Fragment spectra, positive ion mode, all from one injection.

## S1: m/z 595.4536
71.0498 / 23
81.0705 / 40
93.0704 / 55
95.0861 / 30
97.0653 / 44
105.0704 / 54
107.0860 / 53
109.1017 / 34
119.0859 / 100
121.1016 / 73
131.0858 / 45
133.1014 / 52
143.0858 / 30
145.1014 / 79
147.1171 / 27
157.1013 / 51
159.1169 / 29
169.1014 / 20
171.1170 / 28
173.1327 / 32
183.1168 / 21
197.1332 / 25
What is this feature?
Fragments with one fitting formula: 173.1327 C13H17+, 171.1170 C13H15+, 169.1014 C13H13+, 159.1169 C12H15+, 157.1013 C12H13+, 147.1171 C11H15+, 145.1014 C11H13+, 143.0858 C11H11+, 131.0858 C10H11+, 119.0859 C9H11+, 109.1017 C8H13+, 107.0860 C8H11+, 105.0704 C8H9+, 97.0653 C6H9O+, 95.0861 C7H11+, 93.0704 C7H9+, 81.0705 C6H9+. No formula scored well. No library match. RT 9.1 min.

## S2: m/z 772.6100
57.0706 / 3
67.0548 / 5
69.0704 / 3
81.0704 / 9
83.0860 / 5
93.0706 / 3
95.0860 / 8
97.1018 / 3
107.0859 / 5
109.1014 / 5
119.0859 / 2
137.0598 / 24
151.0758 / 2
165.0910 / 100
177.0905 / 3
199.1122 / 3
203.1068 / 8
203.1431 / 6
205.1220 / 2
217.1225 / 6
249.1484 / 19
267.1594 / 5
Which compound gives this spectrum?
Fragments with one fitting formula: 109.1014 C8H13+, 107.0859 C8H11+, 95.0860 C7H11+, 83.0860 C6H11+, 81.0704 C6H9+. No formula scored well. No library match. RT 9.3 min.

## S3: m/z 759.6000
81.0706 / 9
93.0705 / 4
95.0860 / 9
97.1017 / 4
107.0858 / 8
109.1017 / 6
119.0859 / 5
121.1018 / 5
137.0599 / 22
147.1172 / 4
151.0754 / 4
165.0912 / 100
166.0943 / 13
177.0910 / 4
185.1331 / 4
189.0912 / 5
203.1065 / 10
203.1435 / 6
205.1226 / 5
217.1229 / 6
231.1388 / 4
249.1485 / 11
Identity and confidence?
Fragments with one fitting formula: 109.1017 C8H13+, 107.0858 C8H11+, 95.0860 C7H11+. No formula scored well. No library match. RT 8.8 min.

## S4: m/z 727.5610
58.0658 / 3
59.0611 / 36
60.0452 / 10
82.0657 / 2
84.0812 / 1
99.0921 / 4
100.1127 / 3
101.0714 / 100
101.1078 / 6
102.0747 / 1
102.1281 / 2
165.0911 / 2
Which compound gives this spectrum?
Fragments with one fitting formula: 101.1078 C5H13N2+, 101.0714 C4H9N2O+. No formula scored well. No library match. RT 9.4 min.

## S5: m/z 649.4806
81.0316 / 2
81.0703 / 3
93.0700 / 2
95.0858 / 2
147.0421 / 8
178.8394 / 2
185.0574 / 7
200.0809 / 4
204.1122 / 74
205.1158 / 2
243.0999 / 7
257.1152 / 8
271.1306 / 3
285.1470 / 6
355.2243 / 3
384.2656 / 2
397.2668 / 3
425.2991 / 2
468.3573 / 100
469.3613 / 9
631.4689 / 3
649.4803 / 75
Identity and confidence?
No formula scored well. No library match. RT 9.4 min.

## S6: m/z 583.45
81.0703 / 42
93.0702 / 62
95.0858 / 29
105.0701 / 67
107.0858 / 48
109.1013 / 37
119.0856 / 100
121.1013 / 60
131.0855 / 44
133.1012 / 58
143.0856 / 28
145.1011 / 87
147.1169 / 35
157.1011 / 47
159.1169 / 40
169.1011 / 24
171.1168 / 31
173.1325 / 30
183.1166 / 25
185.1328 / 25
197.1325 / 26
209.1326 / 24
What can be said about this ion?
Fragments with one fitting formula: 173.1325 C13H17+, 171.1168 C13H15+, 169.1011 C13H13+, 159.1169 C12H15+, 157.1011 C12H13+, 147.1169 C11H15+, 145.1011 C11H13+, 143.0856 C11H11+, 131.0855 C10H11+, 119.0856 C9H11+, 109.1013 C8H13+, 107.0858 C8H11+, 105.0701 C8H9+, 95.0858 C7H11+, 93.0702 C7H9+, 81.0703 C6H9+. No formula scored well. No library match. RT 8.8 min.

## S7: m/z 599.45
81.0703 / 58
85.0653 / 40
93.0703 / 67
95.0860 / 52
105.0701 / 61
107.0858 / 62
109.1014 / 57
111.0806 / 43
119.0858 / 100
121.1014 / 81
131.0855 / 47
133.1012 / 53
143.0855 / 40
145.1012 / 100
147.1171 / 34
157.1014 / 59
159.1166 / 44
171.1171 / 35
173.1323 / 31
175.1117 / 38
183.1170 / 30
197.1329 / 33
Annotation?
Fragments with one fitting formula: 173.1323 C13H17+, 171.1171 C13H15+, 159.1166 C12H15+, 157.1014 C12H13+, 147.1171 C11H15+, 145.1012 C11H13+, 143.0855 C11H11+, 131.0855 C10H11+, 119.0858 C9H11+, 111.0806 C7H11O+, 109.1014 C8H13+, 107.0858 C8H11+, 105.0701 C8H9+, 95.0860 C7H11+, 93.0703 C7H9+, 85.0653 C5H9O+, 81.0703 C6H9+. No formula scored well. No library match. RT 8.9 min.

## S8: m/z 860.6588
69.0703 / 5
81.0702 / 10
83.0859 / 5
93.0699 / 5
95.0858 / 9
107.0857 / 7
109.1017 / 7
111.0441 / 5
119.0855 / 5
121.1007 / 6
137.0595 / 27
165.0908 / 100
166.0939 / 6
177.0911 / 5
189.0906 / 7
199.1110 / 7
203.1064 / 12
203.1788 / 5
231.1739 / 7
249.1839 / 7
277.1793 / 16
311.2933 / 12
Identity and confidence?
Fragments with one fitting formula: 109.1017 C8H13+, 107.0857 C8H11+, 95.0858 C7H11+, 81.0702 C6H9+. No formula scored well. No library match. RT 8.9 min.

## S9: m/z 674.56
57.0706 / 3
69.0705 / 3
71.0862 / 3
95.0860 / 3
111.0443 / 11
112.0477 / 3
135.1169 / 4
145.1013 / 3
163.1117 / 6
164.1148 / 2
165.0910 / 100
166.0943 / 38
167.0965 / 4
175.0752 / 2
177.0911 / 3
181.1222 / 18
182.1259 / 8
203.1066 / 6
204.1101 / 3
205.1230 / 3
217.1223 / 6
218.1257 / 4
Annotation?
Fragments with one fitting formula: 163.1117 C11H15O+, 111.0443 C6H7O2+. No formula scored well. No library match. RT 9.4 min.

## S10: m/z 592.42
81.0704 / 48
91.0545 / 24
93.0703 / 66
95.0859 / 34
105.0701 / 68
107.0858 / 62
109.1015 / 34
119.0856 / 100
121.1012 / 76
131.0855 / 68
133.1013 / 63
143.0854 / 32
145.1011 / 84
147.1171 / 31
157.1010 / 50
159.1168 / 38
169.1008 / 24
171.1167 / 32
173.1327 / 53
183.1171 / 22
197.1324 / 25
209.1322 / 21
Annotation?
Fragments with one fitting formula: 173.1327 C13H17+, 171.1167 C13H15+, 159.1168 C12H15+, 157.1010 C12H13+, 147.1171 C11H15+, 145.1011 C11H13+, 143.0854 C11H11+, 131.0855 C10H11+, 119.0856 C9H11+, 109.1015 C8H13+, 107.0858 C8H11+, 105.0701 C8H9+, 95.0859 C7H11+, 93.0703 C7H9+, 91.0545 C7H7+, 81.0704 C6H9+. Often a marker: 91.0545 (benzyl or tropylium); isomers are possible. No formula scored well. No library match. RT 9.5 min.

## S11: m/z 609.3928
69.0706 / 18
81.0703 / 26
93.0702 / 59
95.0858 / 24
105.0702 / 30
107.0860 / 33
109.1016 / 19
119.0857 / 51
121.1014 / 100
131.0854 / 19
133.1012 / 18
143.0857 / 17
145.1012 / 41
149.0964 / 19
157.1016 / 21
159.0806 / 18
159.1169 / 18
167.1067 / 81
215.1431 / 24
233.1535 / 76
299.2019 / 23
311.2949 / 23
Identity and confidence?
Fragments with one fitting formula: 159.1169 C12H15+, 157.1016 C12H13+, 149.0964 C10H13O+, 145.1012 C11H13+, 143.0857 C11H11+, 131.0854 C10H11+, 119.0857 C9H11+, 109.1016 C8H13+, 107.0860 C8H11+, 105.0702 C8H9+, 95.0858 C7H11+, 93.0702 C7H9+, 81.0703 C6H9+. No formula scored well. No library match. RT 8.9 min.

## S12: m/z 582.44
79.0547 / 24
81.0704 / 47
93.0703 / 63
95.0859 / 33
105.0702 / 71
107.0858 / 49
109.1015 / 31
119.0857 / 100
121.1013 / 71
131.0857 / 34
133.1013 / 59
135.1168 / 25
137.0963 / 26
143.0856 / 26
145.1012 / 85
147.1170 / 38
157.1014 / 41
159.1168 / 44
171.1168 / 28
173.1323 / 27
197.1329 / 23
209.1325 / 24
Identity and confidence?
Fragments with one fitting formula: 173.1323 C13H17+, 171.1168 C13H15+, 159.1168 C12H15+, 157.1014 C12H13+, 147.1170 C11H15+, 145.1012 C11H13+, 143.0856 C11H11+, 137.0963 C9H13O+, 131.0857 C10H11+, 119.0857 C9H11+, 109.1015 C8H13+, 107.0858 C8H11+, 105.0702 C8H9+, 95.0859 C7H11+, 93.0703 C7H9+, 81.0704 C6H9+, 79.0547 C6H7+. No formula scored well. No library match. RT 8.9 min.

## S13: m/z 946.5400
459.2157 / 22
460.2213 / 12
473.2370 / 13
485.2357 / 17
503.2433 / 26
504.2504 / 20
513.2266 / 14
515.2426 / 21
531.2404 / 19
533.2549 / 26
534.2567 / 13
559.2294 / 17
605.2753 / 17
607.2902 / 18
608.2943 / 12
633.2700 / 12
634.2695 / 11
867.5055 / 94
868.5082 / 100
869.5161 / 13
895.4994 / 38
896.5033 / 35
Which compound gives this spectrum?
No formula scored well. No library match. RT 9.5 min.

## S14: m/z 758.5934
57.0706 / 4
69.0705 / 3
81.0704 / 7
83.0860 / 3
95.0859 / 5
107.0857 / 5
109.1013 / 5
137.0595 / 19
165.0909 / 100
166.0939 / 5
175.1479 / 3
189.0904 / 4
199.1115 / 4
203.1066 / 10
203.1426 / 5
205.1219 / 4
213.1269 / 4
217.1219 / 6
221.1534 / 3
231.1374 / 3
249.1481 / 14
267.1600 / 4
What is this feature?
Fragments with one fitting formula: 107.0857 C8H11+, 95.0859 C7H11+, 81.0704 C6H9+. No formula scored well. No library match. RT 8.8 min.

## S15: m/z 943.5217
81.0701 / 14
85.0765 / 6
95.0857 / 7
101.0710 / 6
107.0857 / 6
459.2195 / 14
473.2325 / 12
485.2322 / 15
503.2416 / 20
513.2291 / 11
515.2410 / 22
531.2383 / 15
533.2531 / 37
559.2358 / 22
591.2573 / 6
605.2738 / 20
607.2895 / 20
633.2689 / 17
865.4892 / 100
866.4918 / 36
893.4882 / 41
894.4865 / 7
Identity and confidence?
Fragments with one fitting formula: 107.0857 C8H11+, 101.0710 C4H9N2O+, 95.0857 C7H11+, 85.0765 C4H9N2+, 81.0701 C6H9+. No formula scored well. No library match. RT 9.2 min.

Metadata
Organism: Euphorbiaceae
Instrument: Q-Exactive Plus
Preparation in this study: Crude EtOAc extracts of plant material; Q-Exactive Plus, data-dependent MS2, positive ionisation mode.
Setting: New Caledonia
Extract: ethyl acetate
Method: Q-Exactive Plus, ddMS2, positive mode
Material: plant crude extract
Title: New Caledonian Euphorbiaceae part1
Accession: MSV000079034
